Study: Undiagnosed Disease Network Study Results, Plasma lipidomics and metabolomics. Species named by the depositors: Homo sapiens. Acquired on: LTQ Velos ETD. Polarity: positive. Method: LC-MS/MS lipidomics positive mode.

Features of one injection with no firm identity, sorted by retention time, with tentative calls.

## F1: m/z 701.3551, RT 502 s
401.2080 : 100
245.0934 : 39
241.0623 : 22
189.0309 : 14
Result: Ion formula probably C35H59O10P2+.
Fragment ions: 189.0309 = C7H10O4P+ | 241.0623 = C11H14O4P+ | 245.0934 = C11H18O4P+ | 401.2080 = C20H34O6P+

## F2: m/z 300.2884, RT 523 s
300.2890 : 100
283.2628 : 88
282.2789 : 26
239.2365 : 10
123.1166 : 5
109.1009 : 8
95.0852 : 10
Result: Likely Palmitoylethanolamide, CCCCCCCCCCCCCCCC(=O)NCCO or a close isomer (C18H37NO2, [M+H]+).
Ranked candidates for C18H37NO2 [M+H]+: Palmitoylethanolamide, CCCCCCCCCCCCCCCC(=O)NCCO 0.75 | 2-aminoethyl hexadecanoate, CCCCCCCCCCCCCCCC(=O)OCCN 0.04 | not listed 0.21
Fragment ions: 95.0852 = C7H11+ | 109.1009 = C8H13+ (loss of C10H25NO2) | 123.1166 = C9H15+ (loss of C9H23NO2) | 239.2365 = C16H31O+ (loss of C2H7NO) | 282.2789 = C18H36NO+ (loss of H2O) | 283.2628 = C18H35O2+ (loss of NH3) | 300.2890 = C18H38NO2+ (precursor)

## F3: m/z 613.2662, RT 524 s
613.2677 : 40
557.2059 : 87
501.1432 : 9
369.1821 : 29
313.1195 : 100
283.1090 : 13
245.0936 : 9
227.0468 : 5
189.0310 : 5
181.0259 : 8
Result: Precursor loses C4H8 to 557.2059. Formula candidates: C30H47O9P2+ 0.37. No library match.

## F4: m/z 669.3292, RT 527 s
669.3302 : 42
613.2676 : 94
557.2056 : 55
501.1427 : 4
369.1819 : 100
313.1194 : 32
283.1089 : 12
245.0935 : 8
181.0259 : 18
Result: Precursor loses C4H8 to 613.2676. Formula candidates: C34H55O9P2+ 0.10. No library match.

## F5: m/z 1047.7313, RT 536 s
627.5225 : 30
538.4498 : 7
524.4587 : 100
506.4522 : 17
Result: Composition C52H109N2O14P2+; not identified further. A better scan would help confirm this. Some main peaks are unassigned, so the spectrum may be mixed.

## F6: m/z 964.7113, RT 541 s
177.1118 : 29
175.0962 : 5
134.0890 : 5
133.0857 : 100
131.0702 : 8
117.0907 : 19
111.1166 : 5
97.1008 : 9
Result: Ion C48H102NO17+, likely [M+NH4]+ of C48H98O17; structure open.
Ranked candidates for C48H98O17 [M+NH4]+: CCCCCCCCCCCCCCCCOCCOCCOCCOCCOCCOCCOCCOCCOCCOCCOCCOCCOCCOCCOCCOCCO 0.47 | not listed 0.53
Fragment ions: 97.1008 = C7H13+ | 111.1166 = C8H15+ | 117.0907 = C6H13O2+ | 131.0702 = C6H11O3+ | 133.0857 = C6H13O3+ | 175.0962 = C8H15O4+ | 177.1118 = C8H17O4+

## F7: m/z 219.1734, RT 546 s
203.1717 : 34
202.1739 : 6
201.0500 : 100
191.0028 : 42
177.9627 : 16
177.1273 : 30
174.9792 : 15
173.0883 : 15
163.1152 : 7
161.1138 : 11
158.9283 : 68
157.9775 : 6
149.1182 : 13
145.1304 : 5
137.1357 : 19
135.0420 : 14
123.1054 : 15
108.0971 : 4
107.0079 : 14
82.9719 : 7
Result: Composition C15H23O+; not identified further. A better scan would help confirm this. Some main peaks are unassigned, so the spectrum may be mixed.

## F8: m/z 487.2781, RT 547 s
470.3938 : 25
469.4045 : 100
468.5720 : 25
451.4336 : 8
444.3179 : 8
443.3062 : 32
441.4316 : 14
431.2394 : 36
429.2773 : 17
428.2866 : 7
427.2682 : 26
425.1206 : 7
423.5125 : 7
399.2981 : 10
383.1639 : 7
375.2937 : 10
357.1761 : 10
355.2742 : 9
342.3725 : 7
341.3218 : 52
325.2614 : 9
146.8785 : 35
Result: Ion formula probably C23H45NaO7P+. A better scan would help confirm this. Some main peaks are unassigned, so the spectrum may be mixed.

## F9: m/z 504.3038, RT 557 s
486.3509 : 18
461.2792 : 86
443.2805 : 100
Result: Ion formula probably C23H48NNaO7P+. A better scan would help confirm this. Some main peaks are unassigned, so the spectrum may be mixed.

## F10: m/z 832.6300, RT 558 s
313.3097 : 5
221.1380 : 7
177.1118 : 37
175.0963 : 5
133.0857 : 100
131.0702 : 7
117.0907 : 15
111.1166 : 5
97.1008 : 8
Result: [M+NH4]+ of C42H86O14; a weak lead is CCCCCCCCCCCCCCCCOCCOCCOCCOCCOCCOCCOCCOCCOCCOCCOCCOCCOCCO or something close to it. Likely class: Organooxygen compounds.
Ranked candidates for C42H86O14 [M+NH4]+: CCCCCCCCCCCCCCCCOCCOCCOCCOCCOCCOCCOCCOCCOCCOCCOCCOCCOCCO 0.56 | not listed 0.44
Fragment ions: 97.1008 = C7H13+ | 111.1166 = C8H15+ | 117.0907 = C6H13O2+ | 131.0702 = C6H11O3+ | 133.0857 = C6H13O3+ | 175.0963 = C8H15O4+ | 177.1118 = C8H17O4+ | 221.1380 = C10H21O5+ | 313.3097 = C20H41O2+

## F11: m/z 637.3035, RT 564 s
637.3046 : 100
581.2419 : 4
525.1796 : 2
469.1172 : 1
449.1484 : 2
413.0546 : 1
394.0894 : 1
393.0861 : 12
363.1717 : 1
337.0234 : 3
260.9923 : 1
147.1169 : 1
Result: Precursor loses C4H8 to 581.2419. By mass alone: 147.1169 C11H15+. Formula: undetermined. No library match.

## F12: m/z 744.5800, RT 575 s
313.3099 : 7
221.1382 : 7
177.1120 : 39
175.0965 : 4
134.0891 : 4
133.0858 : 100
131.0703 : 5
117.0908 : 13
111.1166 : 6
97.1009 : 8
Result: [M+NH4]+ of C38H78O12; a weak lead is CCCCCCCCCCCCCCCCOCCOCCOCCOCCOCCOCCOCCOCCOCCOCCOCCO or something close to it. Likely class: Organooxygen compounds.
Ranked candidates for C38H78O12 [M+NH4]+: CCCCCCCCCCCCCCCCOCCOCCOCCOCCOCCOCCOCCOCCOCCOCCOCCO 0.62 | not listed 0.38
Fragment ions: 97.1009 = C7H13+ | 111.1166 = C8H15+ | 117.0908 = C6H13O2+ | 131.0703 = C6H11O3+ | 133.0858 = C6H13O3+ | 175.0965 = C8H15O4+ | 177.1120 = C8H17O4+ | 221.1382 = C10H21O5+ | 313.3099 = C20H41O2+

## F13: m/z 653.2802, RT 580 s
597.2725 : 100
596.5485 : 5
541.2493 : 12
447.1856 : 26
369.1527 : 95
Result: Formula candidates: C36H42N2NaO8+ 0.31. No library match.

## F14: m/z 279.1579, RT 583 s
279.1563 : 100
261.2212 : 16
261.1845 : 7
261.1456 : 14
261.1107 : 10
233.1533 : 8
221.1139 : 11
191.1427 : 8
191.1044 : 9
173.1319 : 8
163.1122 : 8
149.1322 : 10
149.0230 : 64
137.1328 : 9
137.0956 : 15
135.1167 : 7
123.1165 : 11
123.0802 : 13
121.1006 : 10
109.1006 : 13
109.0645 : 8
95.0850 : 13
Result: Ion C16H23O4+, likely [M+H]+ of C16H22O4; structure open.
Ranked candidates for C16H22O4 [M+H]+: Dibutyl phthalate, CCCCOC(=O)c1ccccc1C(=O)OCCCC 0.30 | Diisobutyl phthalate, CC(C)COC(=O)c1ccccc1C(=O)OCC(C)C 0.07 | MEHP, CCCCC(CC)COC(=O)c1ccccc1C(=O)O 0.06 | Octyl hydrogen phthalate, CCCCCCCCOC(=O)c1ccccc1C(=O)O 0.05 | not listed 0.52
Fragment ions: 95.0850 = C7H11+ (loss of C9H12O4) | 109.0645 = C7H9O+ (loss of C9H14O3) | 109.1006 = C8H13+ (loss of C8H10O4) | 121.1006 = C9H13+ (loss of C7H10O4) | 123.0802 = C8H11O+ (loss of C8H12O3) | 123.1165 = C9H15+ (loss of C7H8O4) | 135.1167 = C10H15+ (loss of C6H8O4) | 137.0956 = C9H13O+ (loss of C7H10O3) | 137.1328 = C10H17+ (loss of C6H6O4) | 149.0230 = C8H5O3+ (loss of C8H18O) | 149.1322 = C11H17+ (loss of C5H6O4) | 163.1122 = C11H15O+ (loss of C5H8O3) | 173.1319 = C13H17+ (loss of C3H6O4) | 191.1427 = C13H19O+ (loss of C3H4O3) | 233.1533 = C15H21O2+ (loss of CH2O2) | 279.1563 = C16H23O4+ (precursor)

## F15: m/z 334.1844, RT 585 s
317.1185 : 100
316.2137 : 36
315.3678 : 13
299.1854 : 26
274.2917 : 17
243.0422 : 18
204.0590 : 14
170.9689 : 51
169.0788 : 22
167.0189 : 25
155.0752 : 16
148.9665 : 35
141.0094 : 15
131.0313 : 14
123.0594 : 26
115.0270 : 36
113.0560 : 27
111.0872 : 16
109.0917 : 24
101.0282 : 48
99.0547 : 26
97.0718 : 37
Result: Composition C15H28NO7+; not identified further. A better scan would help confirm this. Some main peaks are unassigned, so the spectrum may be mixed.

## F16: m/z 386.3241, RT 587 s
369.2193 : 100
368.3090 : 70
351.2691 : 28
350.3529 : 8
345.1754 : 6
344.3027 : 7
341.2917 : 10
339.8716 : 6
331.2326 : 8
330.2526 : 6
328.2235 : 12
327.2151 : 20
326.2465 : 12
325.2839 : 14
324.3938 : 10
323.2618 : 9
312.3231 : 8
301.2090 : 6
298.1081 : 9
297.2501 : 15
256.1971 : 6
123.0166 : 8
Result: Ion formula probably C22H44NO4+. A better scan would help confirm this. Some main peaks are unassigned, so the spectrum may be mixed.

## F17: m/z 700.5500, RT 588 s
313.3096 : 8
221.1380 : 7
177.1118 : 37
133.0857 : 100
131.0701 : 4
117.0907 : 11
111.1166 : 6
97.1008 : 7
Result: By mass alone: 133.0857 C6H13O3+, 117.0907 C6H13O2+, 111.1166 C8H15+, 97.1008 C7H13+. Formula candidates: C43H74NO6+ 0.23. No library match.

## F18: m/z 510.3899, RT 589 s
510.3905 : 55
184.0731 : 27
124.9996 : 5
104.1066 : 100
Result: Likely the lipid LPC O-18:0 (C26H56NO6P, [M+H]+).
Fragment ions: 104.1066 = C5H14NO+ | 124.9996 = C2H6O4P+ | 184.0731 = C5H15NO4P+ | 510.3905 = C26H57NO6P+ (precursor)

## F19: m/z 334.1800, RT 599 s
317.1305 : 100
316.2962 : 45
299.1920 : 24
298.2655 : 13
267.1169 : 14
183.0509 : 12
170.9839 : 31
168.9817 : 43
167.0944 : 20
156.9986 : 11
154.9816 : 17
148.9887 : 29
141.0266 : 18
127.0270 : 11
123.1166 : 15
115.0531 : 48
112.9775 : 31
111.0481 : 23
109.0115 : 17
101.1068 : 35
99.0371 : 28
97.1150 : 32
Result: By mass alone: 123.1166 C9H15+, 101.1068 C5H13N2+. Formula: undetermined. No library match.

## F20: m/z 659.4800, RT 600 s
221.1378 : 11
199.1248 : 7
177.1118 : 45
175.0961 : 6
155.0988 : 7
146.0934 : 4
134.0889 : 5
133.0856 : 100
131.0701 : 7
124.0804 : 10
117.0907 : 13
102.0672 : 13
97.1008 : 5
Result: By mass alone: 133.0856 C6H13O3+, 131.0701 C6H11O3+, 117.0907 C6H13O2+, 97.1008 C7H13+. Formula: undetermined. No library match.

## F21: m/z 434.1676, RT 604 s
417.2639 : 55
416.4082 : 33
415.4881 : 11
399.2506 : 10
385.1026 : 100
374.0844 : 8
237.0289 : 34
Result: Ion formula probably C22H26F2N3O2S+. A better scan would help confirm this.

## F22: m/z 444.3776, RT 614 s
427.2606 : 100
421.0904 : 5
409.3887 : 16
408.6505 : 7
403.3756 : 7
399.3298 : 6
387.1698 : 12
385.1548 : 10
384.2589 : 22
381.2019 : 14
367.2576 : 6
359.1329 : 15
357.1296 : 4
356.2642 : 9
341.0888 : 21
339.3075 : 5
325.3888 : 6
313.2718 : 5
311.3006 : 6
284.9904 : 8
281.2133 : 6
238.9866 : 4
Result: Likely siloxane background ion. A better scan would help confirm this.
